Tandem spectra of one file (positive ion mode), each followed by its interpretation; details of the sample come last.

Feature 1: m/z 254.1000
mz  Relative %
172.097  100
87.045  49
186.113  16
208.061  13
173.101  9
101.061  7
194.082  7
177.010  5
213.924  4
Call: [M+Na]+ of C10H17NO5; best candidate, uncertain: 2-[acetyl(2-acetyloxyethyl)amino]ethyl acetate, CC(=O)OCCN(CCOC(C)=O)C(C)=O. Class: Carboxylic acids and derivatives. Estimated probability 0.63. It comes off at 1.5 min.
Peak assignments: 87.045 = C4H7O2+; 172.097 = C8H14NO3+; 186.113 = C9H16NO3+; 194.082 = C10H12NO3+
Candidates for C10H17NO5 [M+Na]+, with the chance of each: 0.63 2-[acetyl(2-acetyloxyethyl)amino]ethyl acetate, CC(=O)OCCN(CCOC(C)=O)C(C)=O; 0.37 something else

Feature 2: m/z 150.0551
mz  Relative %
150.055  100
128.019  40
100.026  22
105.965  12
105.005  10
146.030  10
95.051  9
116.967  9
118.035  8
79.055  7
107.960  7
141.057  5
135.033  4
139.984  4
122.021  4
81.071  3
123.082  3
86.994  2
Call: Ion formula C8H8NO2+; adduct and structure open. May be an in-source fragment. It comes off at 1.5 min.

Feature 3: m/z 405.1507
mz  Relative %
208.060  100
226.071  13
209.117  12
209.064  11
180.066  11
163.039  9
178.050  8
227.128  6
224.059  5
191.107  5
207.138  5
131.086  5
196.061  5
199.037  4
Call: Ion formula probably C16H25N2O10+. Estimated probability 0.57. It comes off at 1.6 min.
Peak assignments: 131.086 = C10H11+; 163.039 = C9H7O3+; 178.050 = C9H8NO3+; 180.066 = C9H10NO3+; 191.107 = C12H15O2+; 196.061 = C9H10NO4+; 207.138 = C13H19O2+; 208.060 = C10H10NO4+; 209.117 = C12H17O3+; 226.071 = C10H12NO5+; 227.128 = C12H19O4+
Candidates for C16H21NO10 [M+NH4]+, with the chance of each: 0.38 COc1ccc2c(c1OC)OC(OC1OC(CO)C(O)C(O)C1O)C(=O)N2; 0.05 CON1C(=O)C(OC2OC(CO)C(O)C(O)C2O)Oc2cc(CO)ccc21; 0.57 something else

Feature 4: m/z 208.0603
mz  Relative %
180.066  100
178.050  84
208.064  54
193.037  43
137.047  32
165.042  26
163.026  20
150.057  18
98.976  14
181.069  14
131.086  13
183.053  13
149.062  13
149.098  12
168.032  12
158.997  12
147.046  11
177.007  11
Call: Neutral losses: CO to 180.066, CH2O to 178.050. Formula candidates: C10H10NO4+ 0.94. Under C10H10NO4+: fragments: 180.066 C9H10NO3+, 178.050 C9H8NO3+. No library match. It comes off at 1.6 min.

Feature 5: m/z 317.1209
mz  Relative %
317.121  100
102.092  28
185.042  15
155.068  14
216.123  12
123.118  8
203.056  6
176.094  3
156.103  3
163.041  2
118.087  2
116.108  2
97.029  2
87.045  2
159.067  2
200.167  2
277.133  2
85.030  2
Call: C12H22NaO8+; most likely C12H22O8 as [M+Na]+. No structure assigned. It comes off at 1.6 min.

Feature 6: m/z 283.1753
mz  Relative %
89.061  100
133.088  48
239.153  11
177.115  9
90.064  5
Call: Ion formula C12H27O7+; adduct and structure open. This scan alone may not settle the call. Some main peaks are unassigned, so the spectrum may be mixed. It comes off at 1.6 min.

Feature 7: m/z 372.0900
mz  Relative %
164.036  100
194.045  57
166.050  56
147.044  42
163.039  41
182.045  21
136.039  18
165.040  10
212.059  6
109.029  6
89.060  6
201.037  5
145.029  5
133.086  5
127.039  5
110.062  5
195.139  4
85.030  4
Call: Ion formula probably C15H18NO10+. Estimated probability 0.51. It comes off at 1.6 min.
Peak assignments: 89.060 = C4H9O2+; 109.029 = C6H5O2+; 127.039 = C6H7O3+; 133.086 = C6H13O3+; 136.039 = C7H6NO2+; 145.029 = C9H5O2+; 147.044 = C9H7O2+; 163.039 = C9H7O3+; 166.050 = C8H8NO3+; 182.045 = C8H8NO4+; 194.045 = C9H8NO4+

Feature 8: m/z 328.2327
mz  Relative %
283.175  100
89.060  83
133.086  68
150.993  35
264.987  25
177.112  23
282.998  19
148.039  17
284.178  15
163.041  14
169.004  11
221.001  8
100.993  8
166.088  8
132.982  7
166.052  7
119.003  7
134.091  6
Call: C14H34NO7+; most likely C14H30O7 as [M+NH4]+. No structure assigned. Class: Organooxygen compounds. Estimated probability 0.83. It comes off at 1.6 min.
Peak assignments: 89.060 = C4H9O2+; 133.086 = C6H13O3+; 177.112 = C8H17O4+; 283.175 = C12H27O7+
Candidates for C14H30O7 [M+NH4]+, with the chance of each: 0.18 CCOCCOCCOCCOCCOCCOCCO; 0.06 CCC(O)COCCOCCOCCOCCOCCO; 0.76 something else

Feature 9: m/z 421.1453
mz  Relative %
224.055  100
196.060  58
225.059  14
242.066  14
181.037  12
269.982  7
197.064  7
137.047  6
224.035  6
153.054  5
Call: Likely COc1ccc2c(c1OC)OC(OC1OC(CO)C(O)C(O)C1O)C(=O)N2O or a close isomer (C16H21NO11, [M+NH4]+). Class: Organooxygen compounds. Estimated probability 0.72. It comes off at 1.6 min.
Peak assignments: 153.054 = C8H9O3+; 181.037 = C8H7NO4+•; 196.060 = C9H10NO4+; 224.055 = C10H10NO5+; 242.066 = C10H12NO6+
Candidates for C16H21NO11 [M+NH4]+, with the chance of each: 0.72 COc1ccc2c(c1OC)OC(OC1OC(CO)C(O)C(O)C1O)C(=O)N2O; 0.28 something else

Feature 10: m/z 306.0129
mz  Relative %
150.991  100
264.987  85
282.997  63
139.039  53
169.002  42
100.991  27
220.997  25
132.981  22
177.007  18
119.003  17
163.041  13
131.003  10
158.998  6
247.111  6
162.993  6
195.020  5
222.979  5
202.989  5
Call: Probably not a sample metabolite as such: calcium adduct ion, CaC9H11N2O6Na+. Estimated probability 0.63. It comes off at 1.7 min.

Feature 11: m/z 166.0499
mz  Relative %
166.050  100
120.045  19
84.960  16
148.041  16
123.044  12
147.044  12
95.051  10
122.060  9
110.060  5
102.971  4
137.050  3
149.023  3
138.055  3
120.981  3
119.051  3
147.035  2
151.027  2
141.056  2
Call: Ion formula probably C8H8NO3+. May be an in-source fragment. It comes off at 1.7 min.

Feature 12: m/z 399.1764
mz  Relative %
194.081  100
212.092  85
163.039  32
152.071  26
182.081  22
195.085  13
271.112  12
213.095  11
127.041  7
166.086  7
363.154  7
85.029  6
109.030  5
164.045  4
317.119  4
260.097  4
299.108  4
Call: C18H27N2O8+; most likely C18H26N2O8 as [M+H]+. No structure assigned. Estimated probability 0.71. It comes off at 1.7 min.
Peak assignments: 85.029 = C4H5O2+; 152.071 = C8H10NO2+; 163.039 = C9H7O3+; 166.086 = C9H12NO2+; 182.081 = C9H12NO3+; 194.081 = C10H12NO3+; 212.092 = C10H14NO4+; 363.154 = C18H23N2O6+

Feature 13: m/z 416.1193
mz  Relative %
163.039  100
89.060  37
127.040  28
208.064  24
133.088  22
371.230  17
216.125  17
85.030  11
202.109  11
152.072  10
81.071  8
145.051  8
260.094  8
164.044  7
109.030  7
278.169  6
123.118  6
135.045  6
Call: Fragments with one fitting formula: 123.118 C9H15+, 89.060 C4H9O2+. Possible markers: 89.060 (polyethylene glycol unit). Formula: undetermined. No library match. It comes off at 1.7 min.

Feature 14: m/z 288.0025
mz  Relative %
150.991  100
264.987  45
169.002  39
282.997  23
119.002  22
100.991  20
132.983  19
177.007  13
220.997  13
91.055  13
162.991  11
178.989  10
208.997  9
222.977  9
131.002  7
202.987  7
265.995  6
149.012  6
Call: Probably not a sample metabolite as such: calcium adduct ion, CaC9H9N2O5Na+. Estimated probability 0.73. It comes off at 1.7 min.

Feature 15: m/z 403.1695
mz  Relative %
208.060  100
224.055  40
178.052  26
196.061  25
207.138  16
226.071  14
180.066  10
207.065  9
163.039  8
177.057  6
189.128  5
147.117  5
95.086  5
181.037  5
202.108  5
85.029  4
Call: Formula candidates: C17H27N2O9+ 0.08. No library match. It comes off at 1.8 min.

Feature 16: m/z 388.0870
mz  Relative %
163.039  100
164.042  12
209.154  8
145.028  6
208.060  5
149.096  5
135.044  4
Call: C15H18NO11+; most likely C15H14O11 as [M+NH4]+. No structure assigned. This scan alone may not settle the call. Estimated probability 0.84. It comes off at 1.8 min.
Peak assignments: 135.044 = C8H7O2+; 145.028 = C9H5O2+; 149.096 = C10H13O+; 163.039 = C9H7O3+; 208.060 = C10H10NO4+
Candidates for C15H14O11 [M+NH4]+, with the chance of each: 0.19 2-O-Caffeoylhydroxycitric acid, O=C(O)CC(O)(C(=O)O)C(OC(=O)C=Cc1ccc(O)c(O)c1)C(=O)O; 0.81 something else

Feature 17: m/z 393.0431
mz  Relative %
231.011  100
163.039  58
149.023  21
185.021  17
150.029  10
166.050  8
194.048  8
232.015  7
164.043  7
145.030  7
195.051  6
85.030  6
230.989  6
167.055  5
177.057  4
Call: [M+Na]+ of C15H14O11; best candidate, uncertain: 2-O-Caffeoylhydroxycitric acid, O=C(O)CC(O)(C(=O)O)C(OC(=O)C=Cc1ccc(O)c(O)c1)C(=O)O. Estimated probability 0.57. It comes off at 1.8 min.
Peak assignments: 149.023 = C8H5O3+; 163.039 = C9H7O3+; 185.021 = C9H6NaO3+; 231.011 = C6H8NaO8+
Candidates for C15H14O11 [M+Na]+, with the chance of each: 0.57 2-O-Caffeoylhydroxycitric acid, O=C(O)CC(O)(C(=O)O)C(OC(=O)C=Cc1ccc(O)c(O)c1)C(=O)O; 0.43 something else

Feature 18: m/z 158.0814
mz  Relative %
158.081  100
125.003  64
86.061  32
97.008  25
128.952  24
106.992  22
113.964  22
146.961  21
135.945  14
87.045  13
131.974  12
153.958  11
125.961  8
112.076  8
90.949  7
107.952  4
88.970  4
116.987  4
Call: Ion formula C7H12NO3+; adduct and structure open. This ion alone may not settle the call. Some main peaks are unassigned, so the spectrum may be mixed. It comes off at 1.8 min.

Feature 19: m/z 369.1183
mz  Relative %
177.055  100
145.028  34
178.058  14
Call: [M+H]+ of C17H20O9; best candidate, uncertain: 3-O-Feruloylquinic acid, COc1cc(C=CC(=O)OC2CC(O)(C(=O)O)CC(O)C2O)ccc1O. Class: Organooxygen compounds. Estimated probability 0.68. It comes off at 1.8 min.
Peak assignments: 145.028 = C9H5O2+; 177.055 = C10H9O3+
Candidates for C17H20O9 [M+H]+, with the chance of each: 0.68 3-O-Feruloylquinic acid, COc1cc(C=CC(=O)OC2CC(O)(C(=O)O)CC(O)C2O)ccc1O; 0.08 COc1ccc(C=CC(=O)OC2CC(O)(C(=O)O)CC(O)C2O)cc1O; 0.04 4-Feruloylquinic acid, COc1cc(C=CC(=O)OC2C(O)CC(O)(C(=O)O)CC2O)ccc1O; 0.20 something else

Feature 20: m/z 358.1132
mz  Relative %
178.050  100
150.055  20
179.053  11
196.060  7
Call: Likely HMBOA + O-Hex, COc1ccc2c(c1)OC(OC1OC(CO)C(O)C(O)C1O)C(=O)N2 or a close isomer (C15H19NO9, [M+H]+). Estimated probability 0.75. It comes off at 1.9 min.
Peak assignments: 150.055 = C8H8NO2+; 178.050 = C9H8NO3+; 196.060 = C9H10NO4+
Candidates for C15H19NO9 [M+H]+, with the chance of each: 0.75 HMBOA + O-Hex, COc1ccc2c(c1)OC(OC1OC(CO)C(O)C(O)C1O)C(=O)N2; 0.03 COc1ccc2c(c1)OC(C1OC(CO)C(O)C(O)C1O)C(=O)N2O; 0.22 something else

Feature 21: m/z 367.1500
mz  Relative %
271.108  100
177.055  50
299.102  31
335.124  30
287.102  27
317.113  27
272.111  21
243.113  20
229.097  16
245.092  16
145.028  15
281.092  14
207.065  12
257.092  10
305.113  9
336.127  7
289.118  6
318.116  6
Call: C17H23N2O7+; most likely C17H22N2O7 as [M+H]+. No structure assigned. Estimated probability 0.78. It comes off at 1.9 min.
Peak assignments: 145.028 = C9H5O2+; 177.055 = C10H9O3+; 207.065 = C11H11O4+; 229.097 = C13H13N2O2+; 243.113 = C14H15N2O2+; 245.092 = C13H13N2O3+; 257.092 = C14H13N2O3+; 271.108 = C15H15N2O3+; 281.092 = C16H13N2O3+; 287.102 = C15H15N2O4+; 289.118 = C15H17N2O4+; 299.102 = C16H15N2O4+; 305.113 = C15H17N2O5+; 317.113 = C16H17N2O5+; 335.124 = C16H19N2O6+

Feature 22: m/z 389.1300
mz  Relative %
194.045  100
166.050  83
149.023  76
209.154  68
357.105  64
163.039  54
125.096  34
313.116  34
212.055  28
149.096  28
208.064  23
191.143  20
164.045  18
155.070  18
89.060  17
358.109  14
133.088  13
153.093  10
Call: Ion formula probably C17H22N2NaO7+. This ion alone may not settle the call. Estimated probability 0.60. It comes off at 1.9 min.
Peak assignments: 89.060 = C4H9O2+; 125.096 = C8H13O+; 149.023 = C8H5O3+; 149.096 = C10H13O+; 155.070 = C8H11O3+; 163.039 = C9H7O3+; 166.050 = C8H8NO3+; 191.143 = C13H19O+; 194.045 = C9H8NO4+; 208.064 = C13H8N2O+•; 209.154 = C13H21O2+; 212.055 = C9H10NO5+; 313.116 = C15H18N2NaO4+; 357.105 = C16H18N2NaO6+

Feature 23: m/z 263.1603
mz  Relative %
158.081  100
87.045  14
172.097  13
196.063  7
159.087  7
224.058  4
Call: Neutral losses: C3H9NO2 to 172.097. Fragments with one fitting formula: 87.045 C4H7O2+. Formula candidates: C11H23N2O5+ 0.46. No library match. It comes off at 1.9 min.

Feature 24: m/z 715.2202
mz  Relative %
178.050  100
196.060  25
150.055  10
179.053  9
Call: Ion formula probably C30H39N2O18+. Estimated probability 0.84. It comes off at 1.9 min.
Peak assignments: 150.055 = C8H8NO2+; 178.050 = C9H8NO3+; 196.060 = C9H10NO4+
Candidates for C15H19NO9 [2M+H]+, with the chance of each: 0.30 HMBOA + O-Hex, COc1ccc2c(c1)OC(OC1OC(CO)C(O)C(O)C1O)C(=O)N2; 0.03 COc1ccc2c(c1)OC(C1OC(CO)C(O)C(O)C1O)C(=O)N2O; 0.03 CON1C(=O)C(OC2OC(CO)C(O)C(O)C2O)Oc2ccccc21; 0.64 something else

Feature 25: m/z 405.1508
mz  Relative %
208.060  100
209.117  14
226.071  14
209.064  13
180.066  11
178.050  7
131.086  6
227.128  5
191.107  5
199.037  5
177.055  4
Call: Ion formula probably C16H25N2O10+. Estimated probability 0.57. It comes off at 2.0 min.
Peak assignments: 131.086 = C10H11+; 177.055 = C10H9O3+; 178.050 = C9H8NO3+; 180.066 = C9H10NO3+; 191.107 = C12H15O2+; 208.060 = C10H10NO4+; 209.117 = C12H17O3+; 226.071 = C10H12NO5+; 227.128 = C12H19O4+
Candidates for C16H21NO10 [M+NH4]+, with the chance of each: 0.38 COc1ccc2c(c1OC)OC(OC1OC(CO)C(O)C(O)C1O)C(=O)N2; 0.05 CON1C(=O)C(OC2OC(CO)C(O)C(O)C2O)Oc2cc(CO)ccc21; 0.57 something else

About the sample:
Organism: Zea mays
Mass spectrometer: Q-Exactive
Sample: health: infected; method: Q-Exactive LC-MS/MS
Dataset: 3D-Maize I
